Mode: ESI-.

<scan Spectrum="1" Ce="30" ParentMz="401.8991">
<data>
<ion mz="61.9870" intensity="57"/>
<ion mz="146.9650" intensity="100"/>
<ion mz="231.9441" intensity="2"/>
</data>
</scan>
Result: Reads as salt cluster ion (N5O15Na4-). Estimated probability 0.97. RT = 13.4 min

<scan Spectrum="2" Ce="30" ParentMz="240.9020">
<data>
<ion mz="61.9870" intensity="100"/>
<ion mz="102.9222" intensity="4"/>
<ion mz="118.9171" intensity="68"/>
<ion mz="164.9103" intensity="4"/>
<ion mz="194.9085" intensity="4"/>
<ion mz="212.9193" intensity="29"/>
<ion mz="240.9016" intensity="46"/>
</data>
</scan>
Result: Likely inorganic or metal-containing ion. Estimated probability 0.80. RT = 13.4 min

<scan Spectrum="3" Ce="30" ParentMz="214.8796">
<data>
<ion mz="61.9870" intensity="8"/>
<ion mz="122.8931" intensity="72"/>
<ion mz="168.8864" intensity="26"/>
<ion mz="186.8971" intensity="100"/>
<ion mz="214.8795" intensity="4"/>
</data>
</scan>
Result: Likely inorganic or metal-containing ion. Estimated probability 0.80. RT = 13.4 min

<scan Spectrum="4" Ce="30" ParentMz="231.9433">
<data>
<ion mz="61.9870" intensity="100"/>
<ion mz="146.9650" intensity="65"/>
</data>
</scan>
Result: Likely inorganic or metal-containing ion. Estimated probability 0.80. RT = 13.4 min

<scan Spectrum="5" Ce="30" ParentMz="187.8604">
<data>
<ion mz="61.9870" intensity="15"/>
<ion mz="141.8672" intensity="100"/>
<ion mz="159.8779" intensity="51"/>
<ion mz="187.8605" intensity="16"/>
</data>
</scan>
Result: Likely inorganic or metal-containing ion. Estimated probability 0.80. RT = 13.4 min

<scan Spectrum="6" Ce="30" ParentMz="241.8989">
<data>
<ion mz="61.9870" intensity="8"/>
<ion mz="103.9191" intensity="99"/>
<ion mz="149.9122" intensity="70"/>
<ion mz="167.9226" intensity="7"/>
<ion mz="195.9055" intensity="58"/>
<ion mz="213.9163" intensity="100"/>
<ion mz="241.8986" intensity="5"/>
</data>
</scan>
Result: Likely inorganic or metal-containing ion. Estimated probability 0.80. RT = 13.4 min

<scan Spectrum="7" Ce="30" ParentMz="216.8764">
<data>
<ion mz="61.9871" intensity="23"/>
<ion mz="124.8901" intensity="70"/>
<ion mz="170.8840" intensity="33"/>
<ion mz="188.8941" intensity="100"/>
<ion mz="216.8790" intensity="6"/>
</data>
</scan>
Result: Likely inorganic or metal-containing ion. Estimated probability 0.80. RT = 13.4 min

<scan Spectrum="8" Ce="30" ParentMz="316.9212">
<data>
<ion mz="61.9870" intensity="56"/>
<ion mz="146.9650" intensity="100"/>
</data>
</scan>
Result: Reads as salt cluster ion (N4O12Na3-). Estimated probability 0.89. RT = 13.5 min

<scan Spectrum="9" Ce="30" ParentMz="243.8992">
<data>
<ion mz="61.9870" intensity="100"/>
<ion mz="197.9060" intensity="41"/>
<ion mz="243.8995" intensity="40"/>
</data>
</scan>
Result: Likely inorganic or metal-containing ion. A better scan would help confirm this. Estimated probability 0.78. RT = 13.5 min

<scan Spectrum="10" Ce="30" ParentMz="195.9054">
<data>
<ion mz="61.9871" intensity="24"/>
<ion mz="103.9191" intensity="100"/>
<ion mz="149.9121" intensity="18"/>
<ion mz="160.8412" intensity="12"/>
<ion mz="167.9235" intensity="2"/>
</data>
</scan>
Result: Likely inorganic or metal-containing ion. Estimated probability 0.80. RT = 13.5 min

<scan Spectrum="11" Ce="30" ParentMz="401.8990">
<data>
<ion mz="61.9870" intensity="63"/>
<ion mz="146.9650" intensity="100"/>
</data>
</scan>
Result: Reads as salt cluster ion (N5O15Na4-). A better scan would help confirm this. Estimated probability 0.95. RT = 13.5 min

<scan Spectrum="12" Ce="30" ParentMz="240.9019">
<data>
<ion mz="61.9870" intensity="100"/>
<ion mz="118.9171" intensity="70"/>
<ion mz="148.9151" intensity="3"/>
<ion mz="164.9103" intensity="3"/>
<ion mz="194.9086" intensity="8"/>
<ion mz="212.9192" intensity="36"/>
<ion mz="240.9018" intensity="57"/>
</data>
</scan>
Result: Likely inorganic or metal-containing ion. Estimated probability 0.80. RT = 13.5 min

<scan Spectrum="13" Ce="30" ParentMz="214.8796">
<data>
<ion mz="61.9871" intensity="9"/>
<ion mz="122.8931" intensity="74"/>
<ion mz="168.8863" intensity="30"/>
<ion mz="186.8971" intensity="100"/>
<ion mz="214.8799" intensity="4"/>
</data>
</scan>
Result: Likely inorganic or metal-containing ion. Estimated probability 0.80. RT = 13.5 min

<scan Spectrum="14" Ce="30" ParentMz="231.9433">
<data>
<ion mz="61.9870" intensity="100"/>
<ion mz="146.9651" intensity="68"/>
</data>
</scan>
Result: Likely inorganic or metal-containing ion. Estimated probability 0.80. RT = 13.5 min

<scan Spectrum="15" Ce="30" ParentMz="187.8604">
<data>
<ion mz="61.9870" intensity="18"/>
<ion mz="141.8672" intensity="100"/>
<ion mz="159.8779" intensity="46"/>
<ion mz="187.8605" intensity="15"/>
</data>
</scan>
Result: Likely inorganic or metal-containing ion. Estimated probability 0.80. RT = 13.5 min

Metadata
Source: Arabidopsis thaliana
Instrument: Thermo Q Exactive HF hybrid Orbitrap
Material: plant tissue
Method: HILIC amide, negative mode
Dataset: Arabidopsis Nit1 knockout metabolomics
Accession: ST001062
